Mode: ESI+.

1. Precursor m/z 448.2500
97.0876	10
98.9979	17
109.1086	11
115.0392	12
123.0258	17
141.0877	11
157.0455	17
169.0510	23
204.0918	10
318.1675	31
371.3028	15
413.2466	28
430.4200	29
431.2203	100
Low-mass fragments fit 169.0510 C9H5N4+, 115.0392 C5H7O3+. Eluted at 4.1 min.

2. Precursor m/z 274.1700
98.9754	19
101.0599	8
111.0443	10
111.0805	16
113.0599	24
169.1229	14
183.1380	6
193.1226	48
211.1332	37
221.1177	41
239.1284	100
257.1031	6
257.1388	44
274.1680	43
Low-mass fragments fit 111.0805 C7H11O+. Eluted at 5.4 min.

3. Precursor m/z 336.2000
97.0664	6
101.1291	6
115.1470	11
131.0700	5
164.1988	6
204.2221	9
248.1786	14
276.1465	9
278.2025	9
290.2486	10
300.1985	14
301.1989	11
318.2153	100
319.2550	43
Low-mass fragments fit 131.0700 C6H11O3+. Eluted at 6.1 min.

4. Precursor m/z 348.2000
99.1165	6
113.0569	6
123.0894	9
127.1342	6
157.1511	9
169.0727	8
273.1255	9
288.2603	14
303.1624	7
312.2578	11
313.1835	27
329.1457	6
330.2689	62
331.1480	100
Low-mass fragments fit 169.0727 C6H9N4O2+, 99.1165 C7H15+. Eluted at 7.3 min.

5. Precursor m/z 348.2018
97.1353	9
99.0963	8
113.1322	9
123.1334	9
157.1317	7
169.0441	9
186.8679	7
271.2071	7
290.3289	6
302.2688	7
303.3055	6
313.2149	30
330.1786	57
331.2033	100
Ion formula probably C16H30NO7+. This scan alone may not settle the call. Some main peaks are unassigned, so the spectrum may be mixed. Eluted at 9.1 min.

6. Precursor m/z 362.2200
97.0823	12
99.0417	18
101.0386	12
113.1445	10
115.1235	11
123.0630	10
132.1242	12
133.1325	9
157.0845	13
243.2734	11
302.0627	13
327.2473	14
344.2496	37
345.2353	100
Low-mass fragments fit 115.1235 C6H15N2+, 101.0386 C8H5+. Eluted at 21.0 min.

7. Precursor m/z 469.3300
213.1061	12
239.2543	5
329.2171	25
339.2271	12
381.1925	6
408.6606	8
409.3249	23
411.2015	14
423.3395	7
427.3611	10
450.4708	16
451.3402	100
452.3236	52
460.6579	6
Ion formula probably C28H46NaO4+. This ion alone may not settle the call. Eluted at 28.1 min.

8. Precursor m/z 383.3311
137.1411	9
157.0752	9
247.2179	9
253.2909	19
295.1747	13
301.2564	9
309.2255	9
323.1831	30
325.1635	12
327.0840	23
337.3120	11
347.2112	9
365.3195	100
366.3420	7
Ion formula probably C27H43O+. Eluted at 28.7 min.

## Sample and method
Mass spectrometer: LTQ Velos ETD
Method: LC-MS/MS lipidomics positive mode
Run type: blank
Dataset: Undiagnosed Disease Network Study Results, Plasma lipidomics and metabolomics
